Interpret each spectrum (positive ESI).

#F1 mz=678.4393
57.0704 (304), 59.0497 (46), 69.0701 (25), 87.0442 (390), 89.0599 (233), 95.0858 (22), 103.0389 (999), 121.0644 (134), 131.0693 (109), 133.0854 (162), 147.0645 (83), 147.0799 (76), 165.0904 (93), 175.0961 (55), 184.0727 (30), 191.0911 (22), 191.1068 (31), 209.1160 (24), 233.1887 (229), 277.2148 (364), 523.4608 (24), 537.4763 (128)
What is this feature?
Ion C34H64NO12+, likely [M+NH4]+ of C34H60O12; structure open. This scan alone may not settle the call. tR 20.2 min.
Candidates for C34H60O12 [M+NH4]+, with the chance of each: CC(C)(C)CC(C)(C)c1ccc(OCCOCCOCCOCCOCCOCCOCCOCCOCCOCC(=O)O)cc1 (in silico) (12%); CCCCCCCCc1ccc(OCCOCCOCCOCCOCCOCCOCCOCCOCCOCC(=O)O)cc1 (8%); not listed (80%)
Peak assignments: 57.0704 C4H9+; 59.0497 C3H7O+; 87.0442 C4H7O2+; 89.0599 C4H9O2+; 103.0389 C4H7O3+; 121.0644 C8H9O+; 131.0693 C6H11O3+; 133.0854 C6H13O3+; 147.0645 C6H11O4+; 147.0799 C10H11O+; 165.0904 C10H13O2+; 175.0961 C8H15O4+; 233.1887 C16H25O+; 277.2148 C18H29O2+

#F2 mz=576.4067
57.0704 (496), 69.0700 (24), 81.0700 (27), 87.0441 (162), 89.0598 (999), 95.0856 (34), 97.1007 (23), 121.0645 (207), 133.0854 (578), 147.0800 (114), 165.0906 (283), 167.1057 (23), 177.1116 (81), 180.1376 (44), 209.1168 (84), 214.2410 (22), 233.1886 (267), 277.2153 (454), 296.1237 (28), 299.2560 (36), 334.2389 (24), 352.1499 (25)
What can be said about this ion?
[M+NH4]+ of C30H54O9; best candidate, uncertain: Anapoe-X-114, CC(C)(C)CC(C)(C)c1ccc(OCCOCCOCCOCCOCCOCCOCCOCCO)cc1. tR 20.3 min.
Candidates for C30H54O9 [M+NH4]+, with the chance of each: Anapoe-X-114, CC(C)(C)CC(C)(C)c1ccc(OCCOCCOCCOCCOCCOCCOCCOCCO)cc1 (52%); CCCCCCCCc1ccc(OCCOCCOCCOCCOCCOCCOCCOCCO)cc1 (11%); not listed (37%)
Peak assignments: 57.0704 C4H9+; 87.0441 C4H7O2+; 89.0598 C4H9O2+; 121.0645 C8H9O+; 133.0854 C6H13O3+; 147.0800 C10H11O+; 165.0906 C10H13O2+; 177.1116 C8H17O4+; 180.1376 C11H18NO+; 209.1168 C12H17O3+; 233.1886 C16H25O+; 277.2153 C18H29O2+

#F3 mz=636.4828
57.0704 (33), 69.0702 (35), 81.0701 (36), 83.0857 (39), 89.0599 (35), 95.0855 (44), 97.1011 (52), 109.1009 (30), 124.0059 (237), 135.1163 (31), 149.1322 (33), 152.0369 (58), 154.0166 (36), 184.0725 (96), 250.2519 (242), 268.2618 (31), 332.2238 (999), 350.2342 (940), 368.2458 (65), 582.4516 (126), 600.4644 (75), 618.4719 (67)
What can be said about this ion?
Tentative composition C34H70NO7S+. tR 20.2 min.
Peak assignments: 95.0855 C7H11+; 97.1011 C7H13+; 124.0059 C2H6NO3S+; 152.0369 C4H10NO3S+; 250.2519 C17H32N+; 332.2238 C17H34NO3S+; 350.2342 C17H36NO4S+; 368.2458 C17H38NO5S+; 582.4516 C34H64NO4S+ (3 H2O lost); 600.4644 C34H66NO5S+ (2 H2O lost); 618.4719 C34H68NO6S+ (H2O lost)

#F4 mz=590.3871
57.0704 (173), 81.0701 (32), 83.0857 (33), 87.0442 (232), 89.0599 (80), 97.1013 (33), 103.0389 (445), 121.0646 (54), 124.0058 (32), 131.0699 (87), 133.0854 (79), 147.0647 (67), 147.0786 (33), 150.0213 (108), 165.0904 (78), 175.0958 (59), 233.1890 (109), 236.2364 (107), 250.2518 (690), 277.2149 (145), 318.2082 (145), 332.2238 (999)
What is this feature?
Tentative composition C30H56NO10+. tR 20.3 min.
Peak assignments: 57.0704 C4H9+; 87.0442 C4H7O2+; 89.0599 C4H9O2+; 103.0389 C4H7O3+; 121.0646 C8H9O+; 131.0699 C6H11O3+; 133.0854 C6H13O3+; 147.0647 C6H11O4+; 165.0904 C10H13O2+; 175.0958 C8H15O4+; 233.1890 C16H25O+; 236.2364 C16H30N+; 250.2518 C17H32N+; 277.2149 C18H29O2+

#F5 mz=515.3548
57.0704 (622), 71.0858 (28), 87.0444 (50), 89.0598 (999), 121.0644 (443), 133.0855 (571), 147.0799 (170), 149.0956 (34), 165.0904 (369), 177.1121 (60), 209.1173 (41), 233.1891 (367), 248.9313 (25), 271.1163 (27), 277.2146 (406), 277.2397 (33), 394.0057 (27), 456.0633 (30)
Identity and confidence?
Likely CC(C)(C)CC(C)(C)c1ccc(OCCOCCOCCOCCOCCOCCOCCO)cc1 (C28H50O8, [M+H]+). Likely class: Benzene and substituted derivatives. tR 20.2 min.
Candidates for C28H50O8 [M+H]+, with the chance of each: CC(C)(C)CC(C)(C)c1ccc(OCCOCCOCCOCCOCCOCCOCCO)cc1 (72%); not listed (28%)
Peak assignments: 57.0704 C4H9+; 87.0444 C4H7O2+; 121.0644 C8H9O+; 147.0799 C10H11O+; 165.0904 C10H13O2+; 209.1173 C12H17O3+; 233.1891 C16H25O+; 277.2146 C18H29O2+

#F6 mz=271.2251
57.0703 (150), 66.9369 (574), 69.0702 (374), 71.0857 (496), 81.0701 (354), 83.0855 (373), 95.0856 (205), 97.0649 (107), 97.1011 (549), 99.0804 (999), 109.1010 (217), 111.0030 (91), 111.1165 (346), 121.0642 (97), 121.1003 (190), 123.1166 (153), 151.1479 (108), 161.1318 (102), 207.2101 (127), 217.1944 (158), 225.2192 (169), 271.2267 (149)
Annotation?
The ion is C16H31O3+. This scan alone may not settle the call. tR 20.4 min.
Peak assignments: 57.0703 C4H9+; 69.0702 C5H9+; 71.0857 C5H11+; 81.0701 C6H9+ (C10H22O3 lost); 83.0855 C6H11+ (C10H20O3 lost); 95.0856 C7H11+ (C9H20O3 lost); 97.0649 C6H9O+ (C10H22O2 lost); 97.1011 C7H13+ (C9H18O3 lost); 99.0804 C6H11O+ (C10H20O2 lost); 109.1010 C8H13+ (C8H18O3 lost); 111.1165 C8H15+ (C8H16O3 lost); 121.0642 C8H9O+ (C8H22O2 lost); 121.1003 C9H13+ (C7H18O3 lost); 123.1166 C9H15+ (C7H16O3 lost); 151.1479 C11H19+ (C5H12O3 lost); 207.2101 C15H27+ (CH2O2 + H2O lost); 217.1944 C16H25+ (3 H2O lost); 271.2267 C16H31O3+ (precursor)

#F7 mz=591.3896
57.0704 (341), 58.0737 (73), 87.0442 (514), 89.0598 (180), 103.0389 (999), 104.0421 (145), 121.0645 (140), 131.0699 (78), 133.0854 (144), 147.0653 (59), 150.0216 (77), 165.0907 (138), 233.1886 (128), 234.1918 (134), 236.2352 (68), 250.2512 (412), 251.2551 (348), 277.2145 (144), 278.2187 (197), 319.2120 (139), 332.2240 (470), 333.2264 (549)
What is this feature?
Tentative composition C30H56NO10+. The selected precursor is its M+1 isotope peak. tR 20.4 min.

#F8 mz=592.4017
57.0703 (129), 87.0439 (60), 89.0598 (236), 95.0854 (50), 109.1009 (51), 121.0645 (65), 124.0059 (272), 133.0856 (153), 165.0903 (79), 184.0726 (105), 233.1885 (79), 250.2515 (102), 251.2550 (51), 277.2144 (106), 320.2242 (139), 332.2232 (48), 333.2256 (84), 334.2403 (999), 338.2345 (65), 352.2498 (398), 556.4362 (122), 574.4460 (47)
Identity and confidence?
Tentative composition C30H58NO10+. This spectrum alone may not be enough to confirm it. tR 20.2 min.

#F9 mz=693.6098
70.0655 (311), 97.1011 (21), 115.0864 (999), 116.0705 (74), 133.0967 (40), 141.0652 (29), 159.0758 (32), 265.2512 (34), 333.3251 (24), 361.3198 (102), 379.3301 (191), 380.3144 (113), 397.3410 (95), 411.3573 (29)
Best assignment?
Ion C42H81N2O5+, likely [M+H]+ of C42H80N2O5; structure open. Likely class: Carboxylic acids and derivatives. tR 20.3 min.
Candidates for C42H80N2O5 [M+H]+, with the chance of each: CCCCCCCCCCCCCCCC(CC(=O)NC(CCCN)C(=O)O)OC(=O)CCCCCCCCCC1CC1CCCCCC (24%); CCCCCCCCCC=CCCCCCCCC(=O)OC(CCCCCCCCC)CCCCCCCC(=O)NC(CCCN)C(=O)O (3%); CCCCCCCCC=CCCCCCCCCC(=O)OC(CCCCCCCCCCCCCCC)CC(=O)NC(CCCN)C(=O)O (in silico) (3%); not listed (70%)
Peak assignments: 70.0655 C4H8N+; 115.0864 C5H11N2O+; 116.0705 C5H10NO2+; 133.0967 C5H13N2O2+; 361.3198 C23H41N2O+; 379.3301 C23H43N2O2+; 380.3144 C23H42NO3+; 397.3410 C23H45N2O3+

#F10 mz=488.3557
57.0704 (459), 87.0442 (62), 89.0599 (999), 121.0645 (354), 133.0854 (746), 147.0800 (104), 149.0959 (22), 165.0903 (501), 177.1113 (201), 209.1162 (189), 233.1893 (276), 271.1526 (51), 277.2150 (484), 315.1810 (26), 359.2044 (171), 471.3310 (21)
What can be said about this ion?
Likely CC(C)(C)CC(C)(C)c1ccc(OCCOCCOCCOCCOCCOCCO)cc1 (C26H46O7, [M+NH4]+). Likely class: Benzene and substituted derivatives. tR 20.3 min.
Candidates for C26H46O7 [M+NH4]+, with the chance of each: CC(C)(C)CC(C)(C)c1ccc(OCCOCCOCCOCCOCCOCCO)cc1 (77%); not listed (23%)
Peak assignments: 57.0704 C4H9+; 87.0442 C4H7O2+; 121.0645 C8H9O+; 147.0800 C10H11O+; 165.0903 C10H13O2+; 209.1162 C12H17O3+; 233.1893 C16H25O+; 271.1526 C14H23O5+; 359.2044 C18H31O7+ (C8H19N lost)

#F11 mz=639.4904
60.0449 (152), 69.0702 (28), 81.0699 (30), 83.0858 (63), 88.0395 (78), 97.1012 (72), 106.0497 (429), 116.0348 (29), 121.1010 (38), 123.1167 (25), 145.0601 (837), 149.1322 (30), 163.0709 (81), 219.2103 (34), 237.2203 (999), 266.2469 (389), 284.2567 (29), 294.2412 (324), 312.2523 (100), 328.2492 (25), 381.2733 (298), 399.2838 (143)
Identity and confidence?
Ion C36H67N2O7+, likely [M+H]+ of C36H66N2O7; structure open. Likely class: Carboxylic acids and derivatives. tR 20.2 min.
Candidates for C36H66N2O7 [M+H]+, with the chance of each: CC(C)CCCCCCCC=CCCC(=O)OC(CCCCCCCCCCC(C)C)CC(=O)NCC(=O)NC(CO)C(=O)O (30%); CCCCCC=CCCCCCCCC(=O)OC(CCCCCCCC)CCCCCCC(=O)NCC(=O)NC(CO)C(=O)O (11%); not listed (59%)
Peak assignments: 60.0449 C2H6NO+; 83.0858 C6H11+; 88.0395 C3H6NO2+; 97.1012 C7H13+; 106.0497 C3H8NO3+; 145.0601 C5H9N2O3+; 163.0709 C5H11N2O4+; 237.2203 C16H29O+; 266.2469 C17H32NO+; 294.2412 C18H32NO2+; 312.2523 C18H34NO3+; 381.2733 C21H37N2O4+; 399.2838 C21H39N2O5+

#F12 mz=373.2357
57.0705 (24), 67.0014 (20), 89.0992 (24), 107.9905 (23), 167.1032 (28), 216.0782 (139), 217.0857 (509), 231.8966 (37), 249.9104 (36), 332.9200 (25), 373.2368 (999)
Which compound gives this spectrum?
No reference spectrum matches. Ranked ion formulas (unconfirmed): C23H33O4+ (score 0.65, explains 52%). Assuming C23H33O4+: fragments: 217.0857 C13H13O3+, 57.0705 C4H9+. tR 20.4 min.

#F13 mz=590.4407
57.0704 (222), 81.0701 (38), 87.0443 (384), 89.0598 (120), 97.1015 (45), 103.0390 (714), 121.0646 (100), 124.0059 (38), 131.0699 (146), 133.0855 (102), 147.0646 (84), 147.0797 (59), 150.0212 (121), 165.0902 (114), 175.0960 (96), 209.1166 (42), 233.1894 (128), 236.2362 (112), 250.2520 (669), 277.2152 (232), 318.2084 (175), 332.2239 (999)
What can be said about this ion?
Tentative composition C32H64NO6S+. tR 20.3 min.
Candidates, with the chance of each: CC(C)CCCCCCCCCC=CC(O)C(CS(=O)(=O)O)NC(=O)C(O)CCCCCCCCCCC(C)C as [M+H]+ (20%); RIF-1, CC(C)CCCCCCCCCCC(O)C(=O)NC(CS(=O)(=O)O)C(O)CC(O)CCCCCCCCCC(C)C as [M+H-H2O]+ (15%); CCCCCCCCCCCCC=CC(O)C(CS(=O)(=O)O)NC(=O)C(O)CCCCCCCCCCCCC as [M+H]+ (5%); not listed (60%)
Peak assignments: 57.0704 C4H9+; 87.0443 C4H7O2+; 97.1015 C7H13+; 103.0390 C4H7O3+; 121.0646 C8H9O+; 131.0699 C6H11O3+; 147.0646 C6H11O4+; 147.0797 C10H11O+; 150.0212 C4H8NO3S+; 165.0902 C10H13O2+; 175.0960 C8H15O4+; 209.1166 C12H17O3+; 233.1894 C16H25O+; 236.2362 C16H30N+; 250.2520 C17H32N+; 277.2152 C18H29O2+; 318.2084 C16H32NO3S+; 332.2239 C17H34NO3S+

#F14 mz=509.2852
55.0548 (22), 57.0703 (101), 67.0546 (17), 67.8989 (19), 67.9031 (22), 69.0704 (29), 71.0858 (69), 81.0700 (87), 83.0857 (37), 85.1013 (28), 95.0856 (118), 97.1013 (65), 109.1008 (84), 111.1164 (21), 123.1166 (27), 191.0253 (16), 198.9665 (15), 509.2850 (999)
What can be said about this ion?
Tentative composition C26H46KO7+. Another ion of the same compound would help confirm this. tR 20.4 min.
Peak assignments: 55.0548 C4H7+; 57.0703 C4H9+; 67.0546 C5H7+; 69.0704 C5H9+; 71.0858 C5H11+; 81.0700 C6H9+; 83.0857 C6H11+; 85.1013 C6H13+; 95.0856 C7H11+; 97.1013 C7H13+; 109.1008 C8H13+; 111.1164 C8H15+; 123.1166 C9H15+; 191.0253 C12H8K+; 509.2850 C26H46KO7+ (precursor)

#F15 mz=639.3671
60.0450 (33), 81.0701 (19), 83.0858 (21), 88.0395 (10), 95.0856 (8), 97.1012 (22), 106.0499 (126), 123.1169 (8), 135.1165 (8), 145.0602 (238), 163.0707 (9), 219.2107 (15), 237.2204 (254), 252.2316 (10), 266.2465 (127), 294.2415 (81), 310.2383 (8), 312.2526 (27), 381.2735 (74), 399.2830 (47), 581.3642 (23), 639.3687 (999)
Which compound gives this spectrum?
The ion is C32H56NaO11+. Another ion of the same compound would help confirm this. tR 20.3 min.

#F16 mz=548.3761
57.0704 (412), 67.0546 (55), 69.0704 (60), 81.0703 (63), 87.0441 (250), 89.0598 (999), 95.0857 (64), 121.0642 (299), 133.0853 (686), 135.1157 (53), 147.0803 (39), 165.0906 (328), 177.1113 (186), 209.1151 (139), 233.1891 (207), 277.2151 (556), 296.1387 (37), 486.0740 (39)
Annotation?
Ion C28H54NO9+, likely [M+NH4]+ of C28H50O9; structure open. tR 20.3 min.
Peak assignments: 57.0704 C4H9+; 67.0546 C5H7+; 69.0704 C5H9+; 81.0703 C6H9+; 87.0441 C4H7O2+; 89.0598 C4H9O2+; 95.0857 C7H11+; 121.0642 C8H9O+; 133.0853 C6H13O3+; 135.1157 C10H15+; 165.0906 C10H13O2+; 177.1113 C8H17O4+; 233.1891 C16H25O+; 277.2151 C18H29O2+

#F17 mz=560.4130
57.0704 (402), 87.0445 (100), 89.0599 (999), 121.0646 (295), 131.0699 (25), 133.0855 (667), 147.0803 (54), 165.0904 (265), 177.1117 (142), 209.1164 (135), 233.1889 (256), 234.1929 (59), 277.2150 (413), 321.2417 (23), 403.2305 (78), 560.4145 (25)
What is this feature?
[M+NH4]+ of C30H54O8; best candidate, uncertain: CCOCCOCCOCCOCCOCCOCCOCCOc1ccc(C(C)(C)CC(C)(C)C)cc1. Likely class: Benzene and substituted derivatives. tR 20.3 min.
Candidates for C30H54O8 [M+NH4]+, with the chance of each: CCOCCOCCOCCOCCOCCOCCOCCOc1ccc(C(C)(C)CC(C)(C)C)cc1 (56%); not listed (44%)
Peak assignments: 57.0704 C4H9+; 87.0445 C4H7O2+; 121.0646 C8H9O+; 147.0803 C10H11O+; 165.0904 C10H13O2+; 209.1164 C12H17O3+; 233.1889 C16H25O+; 277.2150 C18H29O2+; 403.2305 C20H35O8+ (C10H23N lost); 560.4145 C30H58NO8+ (precursor)

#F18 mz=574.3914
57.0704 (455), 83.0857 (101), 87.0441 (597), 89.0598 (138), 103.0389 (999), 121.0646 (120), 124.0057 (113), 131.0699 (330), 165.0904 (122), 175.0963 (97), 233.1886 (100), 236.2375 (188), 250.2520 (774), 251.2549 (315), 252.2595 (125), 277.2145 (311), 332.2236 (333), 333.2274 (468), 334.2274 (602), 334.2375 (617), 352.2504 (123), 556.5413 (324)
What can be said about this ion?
Tentative composition C30H56NO9+. tR 20.4 min.
Peak assignments: 57.0704 C4H9+; 83.0857 C6H11+; 87.0441 C4H7O2+; 89.0598 C4H9O2+; 103.0389 C4H7O3+; 121.0646 C8H9O+; 131.0699 C6H11O3+; 165.0904 C10H13O2+; 175.0963 C8H15O4+; 233.1886 C16H25O+; 236.2375 C16H30N+; 250.2520 C17H32N+; 277.2145 C18H29O2+; 333.2274 C17H33O6+

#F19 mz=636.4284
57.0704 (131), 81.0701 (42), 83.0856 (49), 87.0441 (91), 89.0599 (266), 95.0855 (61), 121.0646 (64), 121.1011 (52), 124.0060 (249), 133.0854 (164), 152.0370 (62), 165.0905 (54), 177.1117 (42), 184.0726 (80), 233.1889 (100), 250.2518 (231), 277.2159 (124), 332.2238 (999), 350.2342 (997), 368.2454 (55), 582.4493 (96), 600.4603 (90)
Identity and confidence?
Tentative composition C32H62NO11+. Another ion of the same compound would help confirm this. tR 20.1 min.

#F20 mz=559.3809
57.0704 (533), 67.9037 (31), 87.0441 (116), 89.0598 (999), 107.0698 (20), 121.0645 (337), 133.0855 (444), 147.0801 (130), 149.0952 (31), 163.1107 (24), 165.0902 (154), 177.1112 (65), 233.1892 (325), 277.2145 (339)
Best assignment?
Likely Anapoe-X-114, CC(C)(C)CC(C)(C)c1ccc(OCCOCCOCCOCCOCCOCCOCCOCCO)cc1 (C30H54O9, [M+H]+). Likely class: Benzene and substituted derivatives. tR 20.2 min.
Candidates for C30H54O9 [M+H]+, with the chance of each: Anapoe-X-114, CC(C)(C)CC(C)(C)c1ccc(OCCOCCOCCOCCOCCOCCOCCOCCO)cc1 (70%); not listed (30%)
Peak assignments: 57.0704 C4H9+; 87.0441 C4H7O2+; 89.0598 C4H9O2+; 121.0645 C8H9O+; 133.0855 C6H13O3+; 147.0801 C10H11O+; 165.0902 C10H13O2+; 177.1112 C8H17O4+; 233.1892 C16H25O+; 277.2145 C18H29O2+

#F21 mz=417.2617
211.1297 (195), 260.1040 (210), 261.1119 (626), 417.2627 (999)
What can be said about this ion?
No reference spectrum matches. Formula: undetermined. tR 20.1 min.

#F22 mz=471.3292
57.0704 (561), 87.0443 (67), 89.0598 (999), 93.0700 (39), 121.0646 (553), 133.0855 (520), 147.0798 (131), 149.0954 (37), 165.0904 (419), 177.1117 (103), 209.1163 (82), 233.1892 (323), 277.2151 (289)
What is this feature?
Likely CC(C)(C)CC(C)(C)c1ccc(OCCOCCOCCOCCOCCOCCO)cc1 (C26H46O7, [M+H]+). Likely class: Benzene and substituted derivatives. tR 20.4 min.
Candidates for C26H46O7 [M+H]+, with the chance of each: CC(C)(C)CC(C)(C)c1ccc(OCCOCCOCCOCCOCCOCCO)cc1 (77%); not listed (23%)
Peak assignments: 57.0704 C4H9+; 87.0443 C4H7O2+; 121.0646 C8H9O+; 147.0798 C10H11O+; 165.0904 C10H13O2+; 209.1163 C12H17O3+; 233.1892 C16H25O+; 277.2151 C18H29O2+ (C8H18O5 lost)

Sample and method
Sample origin: Olleya algicola
Mass spectrometer: Q Exactive Plus
Preparation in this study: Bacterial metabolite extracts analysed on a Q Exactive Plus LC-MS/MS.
Setting: Wadden Sea isolate
Material: bacterial metabolite extract
Project: microbeMASST submission MPI Bremen
Keywords: Bacteria, Metabolite extract
